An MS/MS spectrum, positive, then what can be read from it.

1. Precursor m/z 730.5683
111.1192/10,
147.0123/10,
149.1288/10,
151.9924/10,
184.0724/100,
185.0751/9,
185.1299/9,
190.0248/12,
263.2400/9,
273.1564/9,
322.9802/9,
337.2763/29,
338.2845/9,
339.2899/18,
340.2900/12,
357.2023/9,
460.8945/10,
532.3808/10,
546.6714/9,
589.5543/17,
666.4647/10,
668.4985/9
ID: Tentative composition C41H81NO7P+. A better scan would help confirm this. Eluted at 3.1 min.
Peaks:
- 338.2845: C24H36N+
- 339.2899: C21H39O3+
- 357.2023: C15H34O7P+
- 589.5543: C39H73O3+ loss of C2H8NO4P
- 668.4985: C38H71NO6P+ loss of C3H10O

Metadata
Acquired on: maXis
Study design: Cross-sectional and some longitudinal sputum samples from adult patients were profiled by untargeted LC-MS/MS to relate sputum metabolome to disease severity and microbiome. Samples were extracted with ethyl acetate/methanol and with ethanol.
Run type: blank
Method: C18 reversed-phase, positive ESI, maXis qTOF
Study: Cross Sectional CF Sputum Samples
Tags: cystic fibrosis, sputum
